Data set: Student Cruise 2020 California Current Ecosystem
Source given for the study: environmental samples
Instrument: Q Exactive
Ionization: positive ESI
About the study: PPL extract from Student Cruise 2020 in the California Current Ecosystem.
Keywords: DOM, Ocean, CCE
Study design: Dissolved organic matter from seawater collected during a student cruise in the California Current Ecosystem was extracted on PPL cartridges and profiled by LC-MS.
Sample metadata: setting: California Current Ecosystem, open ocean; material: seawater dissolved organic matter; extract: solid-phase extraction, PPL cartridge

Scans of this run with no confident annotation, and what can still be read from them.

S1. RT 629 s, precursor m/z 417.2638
strong (>30%): 81.0706 [C6H9+] 93.0703 [C7H9+] 95.0859 [C7H11+] 107.0860 [C8H11+] 109.0651 [C7H9O+] 109.1015 [C8H13+] 119.0859 [C9H11+] 121.1015 [C9H13+] 133.1015 [C10H13+] 159.1168 [C12H15+] 187.1122 [C13H15O+] 229.1224 [C15H17O2+] 243.1375 298.2823 385.1310 385.2407 399.2551 [C25H35O4+] 417.2639 [C25H37O5+ precursor]
Ion formula C25H37O5+; adduct and structure open. Confidence 1.00.

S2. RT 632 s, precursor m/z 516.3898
strong (>30%): 104.1074 [C5H14NO+] 516.3902 [C28H54NO7+ precursor]
medium (5-30%): 81.0704 [C6H9+] 95.0497 [C6H7O+] 107.0859 [C8H11+] 119.0859 [C9H11+] 121.1015 [C9H13+] 126.0553 [C6H8NO2+] 132.1022 [C6H14NO2+] 144.0655 [C6H10NO3+] 161.1322 [C12H17+] 179.1433 [C12H19O+] 274.1801 [C17H24NO2+] 322.2026 340.2115
weak (<5%): 93.0704 [C7H9+] 95.0861 [C7H11+] 133.1010 [C10H13+]
Tentatively LDGCC 18:1, CCCCCCCCC=CCCCCCCCC(=O)OCC(O)COC(OCC[N+](C)(C)C)C(=O)[O-] or a related isomer (C28H53NO7, [M+H]+). A better scan would help confirm this. Confidence 0.58.
Ranked candidates for C28H53NO7 [M+H]+: LDGCC 18:1, CCCCCCCCC=CCCCCCCCC(=O)OCC(O)COC(OCC[N+](C)(C)C)C(=O)[O-] 58%; something else 42%

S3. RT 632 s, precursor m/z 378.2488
strong (>30%): 129.0185 [C5H5O4+] 185.0810 [C9H13O4+]
medium (5-30%): 81.0705 [C6H9+] 95.0498 [C6H7O+] 95.0862 [C7H11+] 107.0862 [C8H11+] 109.1017 [C8H13+] 113.0602 [C6H9O2+] 127.0757 [C7H11O2+] 135.1166 [C10H15+] 153.1273 [C10H17O+] 173.0962 [C12H13O+] 185.1538 [C11H21O2+] 259.1538 265.1794 297.2076 [C17H29O4+] 301.1795 329.1771
Tentatively Tributyl citrate, CCCCOC(=O)CC(O)(CC(=O)OCCCC)C(=O)OCCCC or a related isomer (C18H32O7, [M+NH4]+). Confidence 0.63.

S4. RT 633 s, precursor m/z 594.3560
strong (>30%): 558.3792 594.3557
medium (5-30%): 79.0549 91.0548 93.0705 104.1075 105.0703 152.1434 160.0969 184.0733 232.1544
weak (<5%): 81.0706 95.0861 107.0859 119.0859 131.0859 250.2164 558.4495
Fragments with one fitting formula: 152.1434 C10H18N+, 131.0859 C10H11+, 119.0859 C9H11+, 105.0703 C8H9+, 104.1075 C5H14NO+, 93.0705 C7H9+, 91.0548 C7H7+, 81.0706 C6H9+, 79.0549 C6H7+. No confident formula. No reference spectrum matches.

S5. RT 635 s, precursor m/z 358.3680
strong (>30%): 358.3682 [C22H48NO2+ precursor]
medium (5-30%): 81.0705 [C6H9+] 95.0860 [C7H11+] 99.0809 [C6H11O+] 119.0343 121.1014 [C9H13+] 135.1170 [C10H15+] 149.1328 [C11H17+] 163.1484 [C12H19+] 205.1953 340.3573 [C22H46NO+]
weak (<5%): 88.0763 93.0704 [C7H9+] 106.0867 107.0858 [C8H11+] 109.1016 [C8H13+] 113.0964 [C7H13O+] 223.2053
Best ion formula, uncertain: C22H48NO2+. A better scan would help confirm this. Confidence 0.89.

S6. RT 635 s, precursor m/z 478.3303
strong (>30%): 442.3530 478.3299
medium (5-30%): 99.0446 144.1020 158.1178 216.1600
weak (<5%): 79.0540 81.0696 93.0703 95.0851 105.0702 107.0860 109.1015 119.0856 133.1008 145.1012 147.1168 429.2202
Fragments with one fitting formula: 158.1178 C8H16NO2+, 109.1015 C8H13+, 99.0446 C5H7O2+. No confident formula. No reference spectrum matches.

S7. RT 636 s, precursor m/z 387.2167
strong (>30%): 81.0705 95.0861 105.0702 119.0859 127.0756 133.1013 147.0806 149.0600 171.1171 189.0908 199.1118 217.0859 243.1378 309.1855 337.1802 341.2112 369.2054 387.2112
Losses from the precursor: CH2O2 to 341.2112. Fragments with one fitting formula: 171.1171 C13H15+, 133.1013 C10H13+, 127.0756 C7H11O2+, 119.0859 C9H11+, 105.0702 C8H9+, 95.0861 C7H11+, 81.0705 C6H9+. No confident formula. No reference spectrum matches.

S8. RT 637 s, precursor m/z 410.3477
strong (>30%): 89.0603 133.0861
medium (5-30%): 85.1018 [C6H13+] 177.1123 239.1489 [C10H23O6+] 243.2318 393.3211 [C21H45O6+]
weak (<5%): 97.1017 151.0966 [C6H15O4+] 195.1228
Tentatively 2-[2-[2-[2-(2-undecoxyethoxy)ethoxy]ethoxy]ethoxy]ethanol, CCCCCCCCCCCOCCOCCOCCOCCOCCO or a related isomer (C21H44O6, [M+NH4]+). Likely class: Organooxygen compounds. Confidence 0.66.
Ranked candidates for C21H44O6 [M+NH4]+: 2-[2-[2-[2-(2-undecoxyethoxy)ethoxy]ethoxy]ethoxy]ethanol, CCCCCCCCCCCOCCOCCOCCOCCOCCO 66%; CC(C)CCCCCCCCOCCOCCOCCOCCOCCO 5%; something else 29%

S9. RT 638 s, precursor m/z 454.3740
strong (>30%): 89.0603 [C4H9O2+] 95.0860 [C7H11+] 107.0857 [C8H11+] 119.0860 [C9H11+] 133.0861 [C6H13O3+]
medium (5-30%): 81.0707 [C6H9+] 85.1020 [C6H13+] 93.0705 [C7H9+] 105.0704 [C8H9+] 109.1015 [C8H13+] 121.1016 [C9H13+] 133.1016 [C10H13+] 135.0808 [C9H11O+] 145.1015 [C11H13+] 159.1173 [C12H15+] 161.0964 [C11H13O+] 283.1750 437.3483 [C23H49O7+]
Tentatively CCCCCCCCCCCOCCOCCOCCOCCOCCOCCO or a related isomer (C23H48O7, [M+NH4]+). Likely class: Organooxygen compounds. A better scan would help confirm this. Confidence 0.61.
Ranked candidates for C23H48O7 [M+NH4]+: CCCCCCCCCCCOCCOCCOCCOCCOCCOCCO 61%; something else 39%

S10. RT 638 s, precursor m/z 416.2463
strong (>30%): 81.0705 [C6H9+] 91.0548 [C7H7+] 105.0703 [C8H9+] 117.0702 [C9H9+] 119.0858 [C9H11+] 131.0856 [C10H11+] 133.1013 [C10H13+] 145.1013 [C11H13+] 169.1012 [C13H13+] 185.1328 [C14H17+] 187.1483 [C14H19+] 211.1481 [C16H19+] 229.1587 261.1849 [C17H25O2+]
medium (5-30%): 79.0549 [C6H7+] 93.0704 [C7H9+] 143.0857 [C11H11+] 183.1170 [C14H15+]
Likely formula C21H34O5S ([M+NH4]+, ion C21H38NO5S+). Confidence 0.75.

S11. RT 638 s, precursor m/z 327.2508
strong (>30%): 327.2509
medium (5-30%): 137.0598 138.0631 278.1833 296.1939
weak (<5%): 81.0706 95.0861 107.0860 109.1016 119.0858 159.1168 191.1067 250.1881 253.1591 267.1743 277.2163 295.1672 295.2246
Ion formula C17H36NaO4+; adduct and structure open. This ion alone may not settle the call.

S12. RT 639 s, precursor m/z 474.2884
strong (>30%): 79.0549 [C6H7+] 81.0705 [C6H9+] 91.0548 [C7H7+] 93.0704 [C7H9+] 95.0861 [C7H11+] 105.0703 [C8H9+] 119.0164 [C4H7O2S+] 119.0858 [C9H11+] 131.0857 [C10H11+] 133.1013 [C10H13+] 135.0806 [C9H11O+] 145.1012 [C11H13+] 147.1169 [C11H15+] 159.1169 [C12H15+] 173.1326 [C13H17+] 183.1170 [C14H15+] 239.1794 [C18H23+] 289.2164 [C19H29O2+]
Likely formula C24H40O6S ([M+NH4]+, ion C24H44NO6S+). Confidence 0.84.

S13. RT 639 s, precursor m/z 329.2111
strong (>30%): 133.1013 [C10H13+] 269.1902 [C19H25O+] 297.1843 329.2111 [C21H29O3+ precursor]
medium (5-30%): 81.0706 [C6H9+] 91.0549 [C7H7+] 95.0496 [C6H7O+] 95.0861 [C7H11+] 105.0703 [C8H9+] 107.0860 [C8H11+] 119.0860 [C9H11+] 129.0550 [C6H9O3+] 145.1014 [C11H13+] 149.0961 [C10H13O+] 185.1332 [C14H17+] 213.1277 [C15H17O+] 255.1737 297.1495
Ion formula C21H29O3+; adduct and structure open. Confidence 1.00.

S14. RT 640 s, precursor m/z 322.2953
strong (>30%): 89.0603 151.0966 [C6H15O4+]
medium (5-30%): 85.1018 [C6H13+] 107.0707 [C4H11O3+] 133.0862 305.2690 [C17H37O4+]
weak (<5%): 159.1161 243.2318
Tentatively 2-[2-(2-undecoxyethoxy)ethoxy]ethanol, CCCCCCCCCCCOCCOCCOCCO or a related isomer (C17H36O4, [M+NH4]+). Likely class: Organooxygen compounds. Confidence 0.69.
Ranked candidates for C17H36O4 [M+NH4]+: 2-[2-(2-undecoxyethoxy)ethoxy]ethanol, CCCCCCCCCCCOCCOCCOCCO 69%; 2-[2-[2-(9-methyldecoxy)ethoxy]ethoxy]ethanol, CC(C)CCCCCCCCOCCOCCOCCO 7%; something else 24%

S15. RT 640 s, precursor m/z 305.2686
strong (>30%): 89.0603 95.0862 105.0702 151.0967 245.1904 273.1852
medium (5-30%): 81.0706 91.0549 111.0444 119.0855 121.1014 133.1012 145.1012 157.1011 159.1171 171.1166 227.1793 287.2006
Fragments with one fitting formula: 105.0702 C8H9+, 95.0862 C7H11+, 91.0549 C7H7+, 89.0603 C4H9O2+, 81.0706 C6H9+. Often a marker: 91.0549 (benzyl or tropylium), 89.0603 (polyethylene glycol unit); isomers are possible. No confident formula. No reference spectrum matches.

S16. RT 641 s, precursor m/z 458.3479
strong (>30%): 89.0603 121.0651 [C8H9O+] 133.0862 165.0912 [C10H13O2+] 315.1803 [C16H27O6+]
medium (5-30%): 85.1018 [C6H13+] 93.0705 [C7H9+] 95.0862 [C7H11+] 107.0860 [C8H11+] 147.0805 [C10H11O+] 149.0963 [C10H13O+] 177.1125 209.1171 [C12H17O3+] 222.0400 247.2058 [C17H27O+] 291.2319 422.3781 441.3214 [C25H45O6+]
Tentatively CCCCCCCCCc1ccc(OCCOCCOCCOCCOCCO)cc1 or a related isomer (C25H44O6, [M+NH4]+). Likely class: Benzene and substituted derivatives. Confidence 0.51.
Ranked candidates for C25H44O6 [M+NH4]+: CCCCCCC(C)(C)c1ccc(OCCOCCOCCOCCOCCO)cc1 28%; CCCCCCCCCc1ccc(OCCOCCOCCOCCOCCO)cc1 14%; something else 58%

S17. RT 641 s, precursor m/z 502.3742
strong (>30%): 89.0603 121.0650 [C8H9O+] 133.0862 165.0910 [C10H13O2+] 291.2320 313.2738 [C19H37O3+] 359.2066 [C18H31O7+]
medium (5-30%): 85.1017 [C6H13+] 93.0705 [C7H9+] 95.0861 [C7H11+] 119.0859 [C9H11+] 133.1009 [C10H13+] 147.0805 [C10H11O+] 149.0959 [C10H13O+] 177.1127 209.1171 [C12H17O3+] 247.2054 485.3479 [C27H49O7+]
Tentatively CCCCCCCCCc1ccc(OCCOCCOCCOCCOCCOCCO)cc1 or a related isomer (C27H48O7, [M+NH4]+). Confidence 0.51.

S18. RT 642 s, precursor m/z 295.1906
strong (>30%): 95.0860 [C7H11+] 101.0601 [C5H9O2+] 109.1015 [C8H13+] 115.0394 [C5H7O3+] 129.0548 [C6H9O3+] 149.0961 [C10H13O+] 179.1068 [C11H15O2+] 187.1120 235.1697 [C15H23O2+] 263.1421 263.1648 [C16H23O3+]
medium (5-30%): 81.0705 [C6H9+] 93.0703 [C7H9+] 121.0650 [C8H9O+] 121.1014 [C9H13+] 133.1013 [C10H13+] 147.1170 [C11H15+] 235.1481
Ion formula C17H27O4+; adduct and structure open. A better scan would help confirm this. Confidence 0.96.

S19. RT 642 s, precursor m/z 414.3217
strong (>30%): 89.0603 99.0445 [C5H7O2+] 113.0059 121.0651 [C8H9O+] 165.0911 [C10H13O2+] 271.1541 [C14H23O5+]
medium (5-30%): 81.0705 [C6H9+] 85.1018 [C6H13+] 93.0704 [C7H9+] 95.0499 [C6H7O+] 95.0864 [C7H11+] 133.0863 133.1010 [C10H13+] 138.0007 147.0802 [C10H11O+] 209.1165 268.1360 397.2908
Likely formula C23H40O5 ([M+NH4]+, ion C23H44NO5+). Confidence 0.99.

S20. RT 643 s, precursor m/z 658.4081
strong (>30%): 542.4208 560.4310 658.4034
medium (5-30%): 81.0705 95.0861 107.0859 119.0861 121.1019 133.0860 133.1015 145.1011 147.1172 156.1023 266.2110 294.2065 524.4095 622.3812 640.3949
Fragments with one fitting formula: 156.1023 C8H14NO2+, 147.1172 C11H15+, 145.1011 C11H13+, 133.1015 C10H13+, 133.0860 C6H13O3+, 121.1019 C9H13+, 119.0861 C9H11+, 107.0859 C8H11+, 95.0861 C7H11+, 81.0705 C6H9+. No confident formula. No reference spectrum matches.

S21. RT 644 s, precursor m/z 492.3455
strong (>30%): 456.3687 492.3455 [C25H51NO6P+ precursor]
medium (5-30%): 81.0706 [C6H9+] 86.0606 [C4H8NO+] 91.0549 [C7H7+] 93.0706 [C7H9+] 95.0860 [C7H11+] 97.0655 [C6H9O+] 100.1124 [C6H14N+] 105.0704 [C8H9+] 107.0860 [C8H11+] 109.1016 [C8H13+] 119.0860 [C9H11+] 121.1015 [C9H13+] 133.1012 [C10H13+] 144.1021 [C7H14NO2+] 145.1013 [C11H13+] 171.1173 [C13H15+]
Best ion formula, uncertain: C25H51NO6P+. The call may need more than this one scan. Confidence 0.54.

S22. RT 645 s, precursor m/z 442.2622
strong (>30%): 87.0269 [C4H7S+] 91.0548 [C7H7+] 93.0704 [C7H9+] 105.0703 [C8H9+] 115.0216 [C5H7OS+] 117.0702 [C9H9+] 119.0858 [C9H11+] 129.0700 [C10H9+] 131.0856 [C10H11+] 133.1012 [C10H13+] 143.0855 [C11H11+] 145.1012 [C11H13+] 147.0475 [C6H11O2S+] 157.1013 [C12H13+] 159.1169 [C12H15+] 171.1168 [C13H15+] 173.1325 [C13H17+] 213.1638 [C16H21+]
Likely formula C23H36O5S ([M+NH4]+, ion C23H40NO5S+). Confidence 0.73.

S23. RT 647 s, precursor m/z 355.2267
strong (>30%): 105.0703 [C8H9+] 119.0857 [C9H11+] 281.1905 [C20H25O+] 323.2002 355.2274 [C23H31O3+ precursor]
medium (5-30%): 81.0705 [C6H9+] 91.0548 [C7H7+] 93.0704 [C7H9+] 95.0860 [C7H11+] 107.0857 [C8H11+] 109.1016 [C8H13+] 131.0857 [C10H11+] 133.1012 [C10H13+] 143.0857 [C11H11+] 145.1013 [C11H13+] 169.1017 [C13H13+] 171.1163 295.2060 [C21H27O+]
Ion formula C23H31O3+; adduct and structure open. Confidence 1.00.

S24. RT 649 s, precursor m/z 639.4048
strong (>30%): 149.0962 [C10H13O+] 215.1431 [C15H19O+]
medium (5-30%): 105.0703 [C8H9+] 119.0858 [C9H11+] 121.1015 [C9H13+] 145.1017 [C11H13+] 157.1014 [C12H13+] 165.0913 [C10H13O2+] 185.0965 [C13H13O+] 203.1434 [C14H19O+] 221.1540 [C14H21O2+] 223.1117 [C16H15O+] 255.1740 281.1896 345.2216 [C25H29O+] 547.3436 [C35H47O5+] 639.4026 [C42H55O5+ precursor]
weak (<5%): 133.1014 [C10H13+]
Best ion formula, uncertain: C42H55O5+. Confidence 0.58.

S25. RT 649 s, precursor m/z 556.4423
strong (>30%): 89.0603 [C4H9O2+] 133.0861 [C6H13O3+]
medium (5-30%): 85.1018 [C6H13+] 117.0914 [C6H13O2+] 177.1123 [C8H17O4+] 257.2475 [C16H33O2+] 539.4162 [C28H59O9+]
weak (<5%): 87.0447 [C4H7O2+] 97.1017 [C7H13+] 301.2736 371.2281 [C16H35O9+]
Tentatively Octaethylene glycol monododecyl ether, CCCCCCCCCCCCOCCOCCOCCOCCOCCOCCOCCOCCO or a related isomer (C28H58O9, [M+NH4]+). Likely class: Organooxygen compounds. Confidence 0.58.
Ranked candidates for C28H58O9 [M+NH4]+: Octaethylene glycol monododecyl ether, CCCCCCCCCCCCOCCOCCOCCOCCOCCOCCOCCOCCO 58%; something else 42%
